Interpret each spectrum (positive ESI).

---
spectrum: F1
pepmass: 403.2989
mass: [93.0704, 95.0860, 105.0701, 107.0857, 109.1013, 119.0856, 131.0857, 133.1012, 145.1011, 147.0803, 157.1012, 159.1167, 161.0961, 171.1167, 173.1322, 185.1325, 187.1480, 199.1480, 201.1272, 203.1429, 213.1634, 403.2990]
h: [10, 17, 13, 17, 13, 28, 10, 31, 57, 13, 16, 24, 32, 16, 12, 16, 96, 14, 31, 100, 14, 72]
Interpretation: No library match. Formula candidates: C29H39O+ (score 0.67, explains 100%); C21H43N2O3S+ (score 0.33, explains 100%). Under C29H39O+: assigned ions: 213.1634 C16H21+, 203.1429 C14H19O+, 201.1272 C14H17O+, 199.1480 C15H19+, 187.1480 C14H19+, 185.1325 C14H17+, 173.1322 C13H17+, 171.1167 C13H15+, 161.0961 C11H13O+, 159.1167 C12H15+, 157.1012 C12H13+, 147.0803 C10H11O+, 145.1011 C11H13+, 133.1012 C10H13+, 131.0857 C10H11+, 119.0856 C9H11+, 109.1013 C8H13+, 107.0857 C8H11+, 105.0701 C8H9+, 95.0860 C7H11+, 93.0704 C7H9+. Energy setting: 27.5.

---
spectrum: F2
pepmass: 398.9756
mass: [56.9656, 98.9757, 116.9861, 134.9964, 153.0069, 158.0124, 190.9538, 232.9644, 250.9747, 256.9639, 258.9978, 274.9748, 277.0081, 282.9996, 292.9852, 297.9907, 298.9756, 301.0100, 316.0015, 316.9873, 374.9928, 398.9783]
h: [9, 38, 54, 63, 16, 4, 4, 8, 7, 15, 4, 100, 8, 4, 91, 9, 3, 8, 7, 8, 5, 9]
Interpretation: Reads as inorganic or metal-containing ion. Energy setting: 27.5.

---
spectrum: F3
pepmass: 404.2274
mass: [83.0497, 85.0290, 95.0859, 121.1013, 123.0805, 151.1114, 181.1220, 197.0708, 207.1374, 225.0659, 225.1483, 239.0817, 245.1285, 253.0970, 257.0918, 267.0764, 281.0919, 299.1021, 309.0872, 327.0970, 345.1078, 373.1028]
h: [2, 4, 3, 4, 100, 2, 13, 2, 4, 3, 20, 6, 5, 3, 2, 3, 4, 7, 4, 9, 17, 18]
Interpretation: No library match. Formula candidates: C19H34NO8+ (score 0.52, explains 49%). Top candidate: [M+NH4]+ of C19H30O8. Under C19H34NO8+: fragments: 225.1483 C13H21O3+, 207.1374 C13H19O2+, 181.1220 C11H17O2+, 123.0805 C8H11O+, 121.1013 C9H13+. Energy setting: 27.5.

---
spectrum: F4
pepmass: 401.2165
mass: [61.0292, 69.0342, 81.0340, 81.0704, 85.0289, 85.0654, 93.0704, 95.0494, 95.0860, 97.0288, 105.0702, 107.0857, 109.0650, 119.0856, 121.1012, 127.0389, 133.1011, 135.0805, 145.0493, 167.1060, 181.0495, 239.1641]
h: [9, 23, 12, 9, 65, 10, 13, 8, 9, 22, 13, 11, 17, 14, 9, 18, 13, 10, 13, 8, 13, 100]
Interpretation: Likely formula C20H32O8 ([M+H]+, ion C20H33O8+). Energy setting: 27.5.
Assigned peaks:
  61.0292 = C2H5O2+
  69.0342 = C4H5O+
  81.0340 = C5H5O+
  81.0704 = C6H9+
  85.0289 = C4H5O2+
  85.0654 = C5H9O+
  93.0704 = C7H9+
  95.0494 = C6H7O+
  95.0860 = C7H11+
  97.0288 = C5H5O2+
  105.0702 = C8H9+
  107.0857 = C8H11+
  109.0650 = C7H9O+
  119.0856 = C9H11+
  121.1012 = C9H13+
  127.0389 = C6H7O3+
  133.1011 = C10H13+
  135.0805 = C9H11O+
  145.0493 = C6H9O4+
  167.1060 = C10H15O2+
  181.0495 = C9H9O4+
  239.1641 = C14H23O3+

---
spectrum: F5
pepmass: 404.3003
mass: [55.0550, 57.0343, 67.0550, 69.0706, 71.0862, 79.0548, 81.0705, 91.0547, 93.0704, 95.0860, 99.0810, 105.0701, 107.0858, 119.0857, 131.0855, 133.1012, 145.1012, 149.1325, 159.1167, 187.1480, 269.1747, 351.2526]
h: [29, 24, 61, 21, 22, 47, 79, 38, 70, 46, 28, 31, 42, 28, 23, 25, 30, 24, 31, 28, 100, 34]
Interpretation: Likely formula C21H38O6 ([M+NH4]+, ion C21H42NO6+). Energy setting: 27.5.
Assigned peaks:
  55.0550 = C4H7+
  57.0343 = C3H5O+
  67.0550 = C5H7+
  69.0706 = C5H9+
  71.0862 = C5H11+
  79.0548 = C6H7+
  81.0705 = C6H9+
  91.0547 = C7H7+
  93.0704 = C7H9+
  95.0860 = C7H11+
  99.0810 = C6H11O+
  105.0701 = C8H9+
  107.0858 = C8H11+
  119.0857 = C9H11+
  131.0855 = C10H11+
  133.1012 = C10H13+
  145.1012 = C11H13+
  149.1325 = C11H17+
  159.1167 = C12H15+
  187.1480 = C14H19+
  351.2526 = C21H35O4+ (loss of 2 H2O + NH3)

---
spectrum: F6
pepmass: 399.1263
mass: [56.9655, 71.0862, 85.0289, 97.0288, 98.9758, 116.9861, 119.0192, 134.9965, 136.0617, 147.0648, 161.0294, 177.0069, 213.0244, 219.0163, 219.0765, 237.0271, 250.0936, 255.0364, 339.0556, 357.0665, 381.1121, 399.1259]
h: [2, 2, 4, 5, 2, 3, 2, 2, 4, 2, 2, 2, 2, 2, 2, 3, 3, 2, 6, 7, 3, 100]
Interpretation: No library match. No confident formula. Low-mass fragments fit 136.0617 C5H6N5+, 97.0288 C5H5O2+, 85.0289 C4H5O2+. Often a marker: 136.0617 (protonated adenine); isomers are possible. Energy setting: 27.5.

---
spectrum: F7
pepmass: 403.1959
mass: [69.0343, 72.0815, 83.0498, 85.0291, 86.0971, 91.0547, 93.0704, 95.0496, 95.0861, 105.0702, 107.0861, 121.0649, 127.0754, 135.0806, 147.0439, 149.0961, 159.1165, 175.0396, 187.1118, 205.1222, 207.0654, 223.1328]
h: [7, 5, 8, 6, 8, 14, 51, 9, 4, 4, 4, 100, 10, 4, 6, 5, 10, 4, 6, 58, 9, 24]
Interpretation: Likely formula C19H30O9 ([M+H]+, ion C19H31O9+). Energy setting: 27.5.
Assigned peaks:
  69.0343 = C4H5O+
  83.0498 = C5H7O+
  85.0291 = C4H5O2+
  91.0547 = C7H7+
  93.0704 = C7H9+
  95.0496 = C6H7O+
  121.0649 = C8H9O+
  127.0754 = C7H11O2+
  147.0439 = C9H7O2+
  149.0961 = C10H13O+
  159.1165 = C12H15+
  187.1118 = C13H15O+
  205.1222 = C13H17O2+
  207.0654 = C11H11O4+
  223.1328 = C13H19O3+

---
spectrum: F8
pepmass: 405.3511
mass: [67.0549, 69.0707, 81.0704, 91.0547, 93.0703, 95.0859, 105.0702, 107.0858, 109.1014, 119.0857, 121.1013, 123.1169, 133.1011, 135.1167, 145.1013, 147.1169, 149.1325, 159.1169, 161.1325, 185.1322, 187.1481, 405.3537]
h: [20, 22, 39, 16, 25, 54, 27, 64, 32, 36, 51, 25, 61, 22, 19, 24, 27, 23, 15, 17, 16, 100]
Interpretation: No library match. Formula candidates: C30H45+ (score 0.86, explains 92%). Under C30H45+: fragments: 187.1481 C14H19+, 185.1322 C14H17+, 161.1325 C12H17+, 159.1169 C12H15+, 149.1325 C11H17+, 147.1169 C11H15+, 145.1013 C11H13+, 135.1167 C10H15+, 133.1011 C10H13+, 123.1169 C9H15+, 121.1013 C9H13+, 119.0857 C9H11+, 109.1014 C8H13+, 107.0858 C8H11+, 105.0702 C8H9+, 95.0859 C7H11+, 93.0703 C7H9+, 91.0547 C7H7+, 81.0704 C6H9+, 69.0707 C5H9+, 67.0549 C5H7+. Energy setting: 27.5.
